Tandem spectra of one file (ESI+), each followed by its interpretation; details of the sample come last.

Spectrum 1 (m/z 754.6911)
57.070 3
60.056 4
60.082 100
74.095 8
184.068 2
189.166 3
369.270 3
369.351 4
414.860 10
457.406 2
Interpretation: Small ions: 74.095 C4H12N+, 60.082 C3H10N+. No formula scored well. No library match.

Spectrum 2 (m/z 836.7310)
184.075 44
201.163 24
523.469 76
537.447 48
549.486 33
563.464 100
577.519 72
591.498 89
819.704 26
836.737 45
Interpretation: Mass differences fit NH3 to 819.704. No formula scored well. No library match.

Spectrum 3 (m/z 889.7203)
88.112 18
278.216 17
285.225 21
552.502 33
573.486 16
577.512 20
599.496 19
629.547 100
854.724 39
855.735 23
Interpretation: Mass differences fit H2S to 855.735. Small ions: 88.112 C5H14N+. No formula scored well. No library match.

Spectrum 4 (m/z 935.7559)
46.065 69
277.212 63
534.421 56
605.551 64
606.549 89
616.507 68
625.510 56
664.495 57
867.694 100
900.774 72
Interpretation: Mass differences fit C5H8 to 867.694. Small ions: 46.065 C2H8N+. No formula scored well. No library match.

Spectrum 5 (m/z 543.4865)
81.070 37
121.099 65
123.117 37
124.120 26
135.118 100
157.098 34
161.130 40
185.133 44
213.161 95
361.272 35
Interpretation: Small ions: 135.118 C10H15+, 123.117 C9H15+, 81.070 C6H9+. No formula scored well. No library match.

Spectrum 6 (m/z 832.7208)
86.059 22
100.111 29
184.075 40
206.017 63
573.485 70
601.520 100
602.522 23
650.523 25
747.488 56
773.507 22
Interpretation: Small ions: 100.111 C6H14N+, 86.059 C4H8NO+. No formula scored well. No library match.

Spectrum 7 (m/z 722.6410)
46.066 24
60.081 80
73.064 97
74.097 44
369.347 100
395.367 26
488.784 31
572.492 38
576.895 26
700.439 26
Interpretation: Small ions: 74.097 C4H12N+, 60.081 C3H10N+, 46.066 C2H8N+. No formula scored well. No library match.

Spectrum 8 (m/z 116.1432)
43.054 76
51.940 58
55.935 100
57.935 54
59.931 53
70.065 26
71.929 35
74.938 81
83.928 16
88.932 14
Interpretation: Best ion formula, uncertain: C7H18N+. This spectrum alone may not be enough to confirm it. Much of the strong signal is not assigned to this ion.

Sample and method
Species: Homo sapiens
Acquired on: 6545 Q-TOF LC/MS
Project: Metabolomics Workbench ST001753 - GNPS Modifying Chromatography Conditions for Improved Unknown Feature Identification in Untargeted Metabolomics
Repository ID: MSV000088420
